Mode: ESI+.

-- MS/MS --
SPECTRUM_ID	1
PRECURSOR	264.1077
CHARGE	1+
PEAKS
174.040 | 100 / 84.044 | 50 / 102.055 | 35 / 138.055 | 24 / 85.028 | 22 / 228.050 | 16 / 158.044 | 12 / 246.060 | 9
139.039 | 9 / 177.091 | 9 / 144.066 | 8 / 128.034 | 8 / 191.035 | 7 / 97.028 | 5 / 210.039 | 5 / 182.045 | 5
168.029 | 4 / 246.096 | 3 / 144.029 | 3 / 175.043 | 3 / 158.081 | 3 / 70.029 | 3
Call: Ion formula probably C10H18NO7+. RT = 1.5 min.
Ranked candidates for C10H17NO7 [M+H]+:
  O=C1CC(OC2OC(CO)C(O)C(O)C2O)CN1 (0.16)
  not listed (0.84)
Annotated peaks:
  84.044 C4H6NO+
  85.028 C4H5O2+
  97.028 C5H5O2+
  102.055 C4H8NO2+
  128.034 C5H6NO3+
  138.055 C7H8NO2+
  139.039 C7H7O3+
  144.066 C6H10NO3+
  158.044 C6H8NO4+
  168.029 C7H6NO4+
  174.040 C6H8NO5+
  182.045 C8H8NO4+

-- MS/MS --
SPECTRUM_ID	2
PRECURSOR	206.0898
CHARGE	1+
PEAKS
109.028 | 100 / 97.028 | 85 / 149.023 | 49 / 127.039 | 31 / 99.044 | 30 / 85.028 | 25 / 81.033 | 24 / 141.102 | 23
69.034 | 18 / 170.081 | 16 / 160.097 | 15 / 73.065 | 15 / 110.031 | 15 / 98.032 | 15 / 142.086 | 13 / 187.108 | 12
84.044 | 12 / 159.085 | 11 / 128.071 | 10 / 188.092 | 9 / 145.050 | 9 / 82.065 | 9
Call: Low-mass fragments fit 142.086 C7H12NO2+, 141.102 C7H13N2O+, 127.039 C6H7O3+, 85.028 C4H5O2+, 84.044 C4H6NO+, 82.065 C5H8N+, 69.034 C4H5O+. RT = 1.4 min

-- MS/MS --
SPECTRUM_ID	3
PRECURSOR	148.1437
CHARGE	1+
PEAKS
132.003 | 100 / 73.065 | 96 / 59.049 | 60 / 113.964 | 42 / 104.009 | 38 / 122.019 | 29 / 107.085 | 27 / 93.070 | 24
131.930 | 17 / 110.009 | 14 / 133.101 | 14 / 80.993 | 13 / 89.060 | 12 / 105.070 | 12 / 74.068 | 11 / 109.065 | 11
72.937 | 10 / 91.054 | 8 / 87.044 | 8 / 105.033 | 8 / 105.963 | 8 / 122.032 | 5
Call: Low-mass fragments fit 59.049 C3H7O+. RT = 0.2 min

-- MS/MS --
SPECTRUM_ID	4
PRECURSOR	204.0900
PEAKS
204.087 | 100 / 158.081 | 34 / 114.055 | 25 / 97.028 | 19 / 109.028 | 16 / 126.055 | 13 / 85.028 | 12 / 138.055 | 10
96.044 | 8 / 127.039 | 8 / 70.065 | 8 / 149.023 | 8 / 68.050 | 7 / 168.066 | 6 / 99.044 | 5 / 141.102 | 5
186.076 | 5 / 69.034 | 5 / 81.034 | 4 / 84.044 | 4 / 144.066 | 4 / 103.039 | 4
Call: Low-mass fragments fit 138.055 C7H8NO2+, 84.044 C4H6NO+, 81.034 C5H5O+, 70.065 C4H8N+, 69.034 C4H5O+, 68.050 C4H6N+. Commonly read as 70.065 (proline immonium), though other structures fit. RT = 1.4 min

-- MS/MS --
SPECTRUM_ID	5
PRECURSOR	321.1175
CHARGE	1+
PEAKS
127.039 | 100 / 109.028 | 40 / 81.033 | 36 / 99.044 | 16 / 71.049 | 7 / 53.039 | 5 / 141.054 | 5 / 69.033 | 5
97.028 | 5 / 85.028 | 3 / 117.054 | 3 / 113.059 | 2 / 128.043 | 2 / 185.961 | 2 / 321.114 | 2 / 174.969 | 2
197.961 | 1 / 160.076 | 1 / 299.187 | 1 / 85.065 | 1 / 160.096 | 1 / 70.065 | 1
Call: Tentative formulas, best first: C13H21O9+ (84% of fragment height). Assuming C13H21O9+: main product ions: 141.054 C7H9O3+, 127.039 C6H7O3+, 109.028 C6H5O2+, 99.044 C5H7O2+, 97.028 C5H5O2+, 81.033 C5H5O+, 71.049 C4H7O+, 69.033 C4H5O+, 53.039 C4H5+. RT = 1.3 min

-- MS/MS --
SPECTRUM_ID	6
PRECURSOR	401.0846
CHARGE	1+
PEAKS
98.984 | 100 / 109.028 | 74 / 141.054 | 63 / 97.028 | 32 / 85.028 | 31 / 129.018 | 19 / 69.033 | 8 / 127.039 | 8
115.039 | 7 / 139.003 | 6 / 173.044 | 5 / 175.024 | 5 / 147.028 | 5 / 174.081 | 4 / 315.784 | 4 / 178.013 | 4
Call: Tentative formulas, best first: C13H22O12P+ (91% of fragment height); C18H18NaO9+ (91% of fragment height). Low-mass fragments fit 127.039 C6H7O3+, 115.039 C5H7O3+, 109.028 C6H5O2+, 85.028 C4H5O2+. RT = 1.8 min

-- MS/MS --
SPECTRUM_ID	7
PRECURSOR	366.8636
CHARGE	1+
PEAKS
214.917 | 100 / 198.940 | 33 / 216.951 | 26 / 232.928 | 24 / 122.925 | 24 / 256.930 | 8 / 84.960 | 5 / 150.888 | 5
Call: Likely inorganic or metal-containing ion. RT = 1.0 min

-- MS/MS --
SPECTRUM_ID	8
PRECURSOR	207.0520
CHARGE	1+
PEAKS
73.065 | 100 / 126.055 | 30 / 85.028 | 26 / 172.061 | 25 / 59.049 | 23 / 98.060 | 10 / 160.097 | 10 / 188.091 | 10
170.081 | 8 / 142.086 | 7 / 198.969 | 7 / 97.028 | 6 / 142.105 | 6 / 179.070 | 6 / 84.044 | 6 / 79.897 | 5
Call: Low-mass fragments fit 98.060 C5H8NO+, 85.028 C4H5O2+, 84.044 C4H6NO+, 59.049 C3H7O+. RT = 1.3 min

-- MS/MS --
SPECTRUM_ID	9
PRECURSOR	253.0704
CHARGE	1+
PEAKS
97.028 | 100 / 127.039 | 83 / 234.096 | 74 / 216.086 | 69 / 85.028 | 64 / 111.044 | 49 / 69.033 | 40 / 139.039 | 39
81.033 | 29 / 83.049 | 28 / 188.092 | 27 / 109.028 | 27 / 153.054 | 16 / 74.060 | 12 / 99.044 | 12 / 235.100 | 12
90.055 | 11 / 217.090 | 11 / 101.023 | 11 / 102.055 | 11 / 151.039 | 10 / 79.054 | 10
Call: Ion formula probably C12H13O6+. RT = 1.3 min.
Annotated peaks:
  69.033 C4H5O+
  79.054 C6H7+
  81.033 C5H5O+
  83.049 C5H7O+
  85.028 C4H5O2+
  97.028 C5H5O2+
  99.044 C5H7O2+
  101.023 C4H5O3+
  109.028 C6H5O2+
  111.044 C6H7O2+
  127.039 C6H7O3+
  139.039 C7H7O3+
  151.039 C8H7O3+
  153.054 C8H9O3+

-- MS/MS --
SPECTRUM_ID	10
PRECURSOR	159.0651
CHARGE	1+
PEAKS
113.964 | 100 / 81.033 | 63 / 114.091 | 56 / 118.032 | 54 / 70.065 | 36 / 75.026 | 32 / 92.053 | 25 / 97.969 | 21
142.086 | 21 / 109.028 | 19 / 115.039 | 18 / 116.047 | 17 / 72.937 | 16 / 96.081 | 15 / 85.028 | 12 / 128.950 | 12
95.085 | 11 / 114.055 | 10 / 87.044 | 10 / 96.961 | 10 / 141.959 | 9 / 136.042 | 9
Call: Low-mass fragments fit 115.039 C5H7O3+, 114.055 C5H8NO2+, 96.081 C6H10N+, 87.044 C4H7O2+, 85.028 C4H5O2+. RT = 1.3 min

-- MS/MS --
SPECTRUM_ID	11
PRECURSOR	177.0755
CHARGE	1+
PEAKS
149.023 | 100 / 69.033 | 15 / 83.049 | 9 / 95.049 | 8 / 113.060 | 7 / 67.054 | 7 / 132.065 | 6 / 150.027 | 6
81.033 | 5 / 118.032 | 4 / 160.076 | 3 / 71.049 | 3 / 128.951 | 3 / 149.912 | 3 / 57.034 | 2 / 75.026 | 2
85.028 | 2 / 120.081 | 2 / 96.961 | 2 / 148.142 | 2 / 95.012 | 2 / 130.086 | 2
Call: Ion C7H13O5+, likely [M+H]+ of C7H12O5; structure open. Some main peaks are unassigned, so the spectrum may be mixed. RT = 1.7 min

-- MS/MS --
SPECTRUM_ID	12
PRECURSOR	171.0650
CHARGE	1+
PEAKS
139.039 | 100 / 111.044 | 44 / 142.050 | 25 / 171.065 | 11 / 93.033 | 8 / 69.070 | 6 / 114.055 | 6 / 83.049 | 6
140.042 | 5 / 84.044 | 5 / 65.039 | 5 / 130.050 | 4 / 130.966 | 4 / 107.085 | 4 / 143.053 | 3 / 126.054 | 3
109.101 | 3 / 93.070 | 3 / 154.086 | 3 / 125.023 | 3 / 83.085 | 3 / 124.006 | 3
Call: Ion C8H11O4+, likely [M+H]+ of C8H10O4; structure open. RT = 1.8 min.
Annotated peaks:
  65.039 C5H5+
  69.070 C5H9+
  83.049 C5H7O+
  93.033 C6H5O+
  111.044 C6H7O2+
  139.039 C7H7O3+
  171.065 precursor

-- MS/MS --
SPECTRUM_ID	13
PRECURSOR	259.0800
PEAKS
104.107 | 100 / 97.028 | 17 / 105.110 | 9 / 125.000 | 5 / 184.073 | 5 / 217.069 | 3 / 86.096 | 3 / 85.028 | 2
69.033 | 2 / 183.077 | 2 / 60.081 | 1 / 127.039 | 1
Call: Low-mass fragments fit 97.028 C5H5O2+. RT = 1.4 min

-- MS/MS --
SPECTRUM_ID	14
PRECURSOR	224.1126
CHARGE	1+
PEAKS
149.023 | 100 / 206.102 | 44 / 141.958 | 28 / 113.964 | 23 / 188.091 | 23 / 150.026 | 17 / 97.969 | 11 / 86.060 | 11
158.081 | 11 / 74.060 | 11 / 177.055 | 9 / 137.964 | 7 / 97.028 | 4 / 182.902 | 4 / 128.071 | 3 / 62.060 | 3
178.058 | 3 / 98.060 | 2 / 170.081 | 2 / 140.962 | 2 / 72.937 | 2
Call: Ion formula probably C8H18NO6+. Some main peaks are unassigned, so the spectrum may be mixed. RT = 1.1 min

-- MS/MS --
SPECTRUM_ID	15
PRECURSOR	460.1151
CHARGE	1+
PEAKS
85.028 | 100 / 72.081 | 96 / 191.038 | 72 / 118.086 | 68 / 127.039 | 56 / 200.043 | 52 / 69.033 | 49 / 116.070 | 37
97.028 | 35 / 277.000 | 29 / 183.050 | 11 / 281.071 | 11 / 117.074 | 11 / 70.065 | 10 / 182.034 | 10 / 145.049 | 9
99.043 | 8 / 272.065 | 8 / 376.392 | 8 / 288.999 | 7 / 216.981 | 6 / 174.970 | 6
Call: Low-mass fragments fit 127.039 C6H7O3+, 118.086 C5H12NO2+, 116.070 C5H10NO2+, 85.028 C4H5O2+, 72.081 C4H10N+, 70.065 C4H8N+. RT = 1.3 min

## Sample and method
Listed for the study as a whole: Bacteria, Fungi
Acquired on: Q Exactive Plus
Preparation in this study: Wood shavings (20 mg) extracted in 50/50 methanol/water overnight; swabs extracted in ethanol; dried and reconstituted in 5% acetonitrile/water with 0.1% formic acid; reverse phase LC-MS/MS on Q Exactive Plus.
Material: wood shavings extract
Extract: 50% methanol soak
Method: reverse phase LC-MS/MS, Q Exactive Plus
Title: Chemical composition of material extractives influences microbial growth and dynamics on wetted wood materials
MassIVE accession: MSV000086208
